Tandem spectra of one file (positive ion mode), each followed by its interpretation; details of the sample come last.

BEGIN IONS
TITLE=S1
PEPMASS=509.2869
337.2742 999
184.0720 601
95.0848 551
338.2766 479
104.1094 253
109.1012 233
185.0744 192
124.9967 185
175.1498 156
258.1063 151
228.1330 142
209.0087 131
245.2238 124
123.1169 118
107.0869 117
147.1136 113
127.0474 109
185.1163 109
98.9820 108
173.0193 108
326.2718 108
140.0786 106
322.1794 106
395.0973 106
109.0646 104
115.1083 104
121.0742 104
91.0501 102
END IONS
Small ions: 123.1169 C9H15+, 109.1012 C8H13+, 95.0848 C7H11+. No formula scored well. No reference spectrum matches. It comes off at 6.7 min.

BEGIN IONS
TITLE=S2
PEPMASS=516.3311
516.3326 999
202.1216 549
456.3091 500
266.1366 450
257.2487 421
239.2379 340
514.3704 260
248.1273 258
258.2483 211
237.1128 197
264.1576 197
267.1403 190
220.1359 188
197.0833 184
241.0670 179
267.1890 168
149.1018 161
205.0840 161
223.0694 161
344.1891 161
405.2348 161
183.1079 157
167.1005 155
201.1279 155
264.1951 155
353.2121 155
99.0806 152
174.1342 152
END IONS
Precursor loses C2H4O2 to 456.3091. Small ions: 174.1342 C6H16N5O+. No formula scored well. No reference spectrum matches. It comes off at 9.1 min.

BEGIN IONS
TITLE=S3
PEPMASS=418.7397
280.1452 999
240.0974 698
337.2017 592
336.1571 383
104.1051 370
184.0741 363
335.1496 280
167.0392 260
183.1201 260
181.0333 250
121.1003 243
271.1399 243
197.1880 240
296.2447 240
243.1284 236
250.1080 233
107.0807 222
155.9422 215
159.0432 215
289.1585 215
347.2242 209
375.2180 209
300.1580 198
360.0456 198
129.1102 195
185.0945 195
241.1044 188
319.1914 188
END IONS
Small ions: 121.1003 C9H13+, 107.0807 C3H11N2O2+. No formula scored well. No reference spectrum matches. It comes off at 6.6 min.

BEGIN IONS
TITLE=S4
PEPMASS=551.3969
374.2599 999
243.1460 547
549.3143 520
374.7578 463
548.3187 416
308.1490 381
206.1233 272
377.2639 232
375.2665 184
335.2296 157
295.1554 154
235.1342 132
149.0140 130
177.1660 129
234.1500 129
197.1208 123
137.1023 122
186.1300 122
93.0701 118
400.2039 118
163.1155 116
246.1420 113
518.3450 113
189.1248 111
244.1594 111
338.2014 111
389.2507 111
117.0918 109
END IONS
Small ions: 117.0918 C6H13O2+, 93.0701 C7H9+. No formula scored well. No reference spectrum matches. It comes off at 8.1 min.

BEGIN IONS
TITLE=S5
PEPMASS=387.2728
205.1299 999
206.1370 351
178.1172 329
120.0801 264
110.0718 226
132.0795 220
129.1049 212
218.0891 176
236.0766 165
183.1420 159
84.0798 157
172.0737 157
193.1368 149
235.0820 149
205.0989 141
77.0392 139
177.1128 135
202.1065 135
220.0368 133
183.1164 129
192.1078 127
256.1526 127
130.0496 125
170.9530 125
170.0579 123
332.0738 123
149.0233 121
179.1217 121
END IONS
Best ion formula, uncertain: C20H36N4NaO2+. This scan alone may not settle the call. It comes off at 3.7 min.

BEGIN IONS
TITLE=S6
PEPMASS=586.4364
474.3124 999 C30H40N3O2+ loss of C8H16
418.2494 383 C26H32N3O2+ loss of C12H24
530.3751 342 C34H48N3O2+ loss of C4H8
475.3195 224 C30H41N3O2+•
362.1799 199
586.4417 168 precursor
532.4386 147 C36H56N2O+•
531.3793 145
179.9847 137
163.0092 135
584.3392 120
119.0882 118
111.0504 116
303.2256 116
583.2873 114
275.1593 108
317.1907 108 C23H25O+
456.3483 108 C32H44N2+•
115.0704 106
123.9372 106
162.0512 104
289.9844 104
472.3294 104 C31H42N3O+ loss of C7H14O
544.3384 104
176.0357 102
543.4866 102
107.9676 100
170.9640 100
END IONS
Best ion formula, uncertain: C38H56N3O2+. Confidence 0.59. It comes off at 12.1 min.

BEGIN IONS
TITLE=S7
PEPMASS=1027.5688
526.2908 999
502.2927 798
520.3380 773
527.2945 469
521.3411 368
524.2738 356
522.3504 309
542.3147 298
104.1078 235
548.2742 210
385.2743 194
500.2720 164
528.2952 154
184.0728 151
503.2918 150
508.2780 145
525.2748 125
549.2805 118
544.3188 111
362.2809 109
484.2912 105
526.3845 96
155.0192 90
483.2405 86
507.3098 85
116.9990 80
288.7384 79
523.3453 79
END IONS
Small ions: 104.1078 C5H14NO+. No formula scored well. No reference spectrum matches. It comes off at 6.6 min.

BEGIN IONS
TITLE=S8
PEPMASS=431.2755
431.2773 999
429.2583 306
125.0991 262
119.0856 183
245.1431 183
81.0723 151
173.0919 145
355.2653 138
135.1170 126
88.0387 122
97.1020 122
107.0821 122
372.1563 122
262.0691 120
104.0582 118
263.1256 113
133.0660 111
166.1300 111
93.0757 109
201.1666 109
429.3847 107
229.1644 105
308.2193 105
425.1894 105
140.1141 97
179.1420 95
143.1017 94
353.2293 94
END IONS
Best ion formula, uncertain: C24H40NaO5+. This scan alone may not settle the call. It comes off at 5.2 min.

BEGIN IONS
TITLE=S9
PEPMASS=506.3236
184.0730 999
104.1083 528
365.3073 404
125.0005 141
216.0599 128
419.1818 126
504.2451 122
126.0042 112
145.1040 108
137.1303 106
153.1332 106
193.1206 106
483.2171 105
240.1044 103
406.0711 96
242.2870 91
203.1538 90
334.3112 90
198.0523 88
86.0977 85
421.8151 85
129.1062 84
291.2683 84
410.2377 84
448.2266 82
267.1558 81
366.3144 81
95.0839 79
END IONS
The ion is C25H49NO7P+. It comes off at 7.1 min.

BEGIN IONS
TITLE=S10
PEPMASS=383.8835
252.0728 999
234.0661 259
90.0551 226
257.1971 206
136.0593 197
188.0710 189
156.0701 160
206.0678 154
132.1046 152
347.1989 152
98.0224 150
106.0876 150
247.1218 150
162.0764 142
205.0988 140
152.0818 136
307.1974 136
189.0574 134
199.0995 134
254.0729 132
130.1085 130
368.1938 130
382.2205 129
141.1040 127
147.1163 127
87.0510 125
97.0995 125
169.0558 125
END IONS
Small ions: 147.1163 C11H15+, 90.0551 C3H8NO2+. No formula scored well. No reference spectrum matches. It comes off at 2.6 min.

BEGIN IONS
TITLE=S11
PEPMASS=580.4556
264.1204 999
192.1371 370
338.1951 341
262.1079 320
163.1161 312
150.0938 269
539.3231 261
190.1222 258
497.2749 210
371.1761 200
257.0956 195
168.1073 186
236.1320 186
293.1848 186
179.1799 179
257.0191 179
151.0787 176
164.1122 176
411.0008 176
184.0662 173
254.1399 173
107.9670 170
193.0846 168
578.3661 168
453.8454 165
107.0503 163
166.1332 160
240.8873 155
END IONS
Best ion formula, uncertain: C34H62NO6+. This ion alone may not settle the call. It comes off at 10.5 min.

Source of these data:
Organism: Mus musculus
Mass spectrometer: maXis
Genotype: specific pathogen free
Method: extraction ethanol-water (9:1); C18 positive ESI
Sex: female
Health: healthy
Extract: ethanol-water (9:1)
Title: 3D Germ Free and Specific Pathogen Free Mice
